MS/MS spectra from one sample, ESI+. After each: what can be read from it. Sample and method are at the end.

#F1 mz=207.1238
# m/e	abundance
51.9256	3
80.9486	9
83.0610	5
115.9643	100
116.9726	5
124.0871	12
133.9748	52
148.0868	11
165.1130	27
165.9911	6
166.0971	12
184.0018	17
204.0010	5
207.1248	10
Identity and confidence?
Composition C10H15N4O+; not identified further. A better scan would help confirm this. Much of the strong signal is not assigned to this ion. RT = 8.8 min

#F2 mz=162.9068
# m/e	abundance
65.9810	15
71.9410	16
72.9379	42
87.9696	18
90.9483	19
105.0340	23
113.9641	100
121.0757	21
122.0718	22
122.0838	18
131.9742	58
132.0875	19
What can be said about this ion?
Reads as inorganic or metal-containing ion. (p = 0.80). RT = 8.9 min

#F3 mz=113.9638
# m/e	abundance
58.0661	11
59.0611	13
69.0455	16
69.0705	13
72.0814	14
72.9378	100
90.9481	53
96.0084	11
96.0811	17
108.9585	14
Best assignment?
Probably not a sample metabolite as such: iron adduct ion, FeC2H4NO+. (p = 0.97). RT = 8.9 min

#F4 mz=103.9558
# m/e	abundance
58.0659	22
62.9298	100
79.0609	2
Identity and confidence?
Reads as inorganic or metal-containing ion. A better scan would help confirm this. (p = 0.78). RT = 9.0 min

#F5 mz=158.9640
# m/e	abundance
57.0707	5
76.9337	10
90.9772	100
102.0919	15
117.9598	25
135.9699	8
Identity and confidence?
Reads as inorganic or metal-containing ion. (p = 0.80). RT = 9.0 min

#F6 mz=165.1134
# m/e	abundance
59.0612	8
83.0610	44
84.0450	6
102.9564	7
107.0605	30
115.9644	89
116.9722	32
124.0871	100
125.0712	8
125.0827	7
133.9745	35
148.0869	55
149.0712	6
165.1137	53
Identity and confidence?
Best ion formula, uncertain: C8H13N4+. (p = 0.88). RT = 9.0 min.
Annotated peaks: 59.0612 C2H7N2+ | 83.0610 C4H7N2+ (C4H6N2 lost) | 107.0605 C6H7N2+ (C2H6N2 lost) | 124.0871 C6H10N3+ (C2H3N lost) | 125.0827 C5H9N4+ (C3H4 lost) | 148.0869 C8H10N3+ (NH3 lost) | 165.1137 C8H13N4+ (precursor)

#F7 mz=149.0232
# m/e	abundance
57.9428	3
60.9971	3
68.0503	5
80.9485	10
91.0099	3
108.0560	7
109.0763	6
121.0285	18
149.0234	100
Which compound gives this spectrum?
Best ion formula, uncertain: C8H5O3+. RT = 9.0 min

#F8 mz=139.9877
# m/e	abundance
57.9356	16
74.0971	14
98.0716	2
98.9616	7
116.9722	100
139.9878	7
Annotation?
Probably not a sample metabolite as such: nickel adduct ion, NiC4H6N2+. (p = 0.60). RT = 9.0 min

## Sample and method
Source: Rattus norvegicus
Instrument: Q Exactive
Time: time point 3
Strain: Sprague Dawley
Method: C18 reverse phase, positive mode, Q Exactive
Treatment: control diet
Latitude and longitude as deposited: 42.06 N, 87.67 W
Sleep: ad libitum
Material: feces
Extract: methanol-water methanol-water (1:1)
Project: ONR Primary - Stool and Plasma
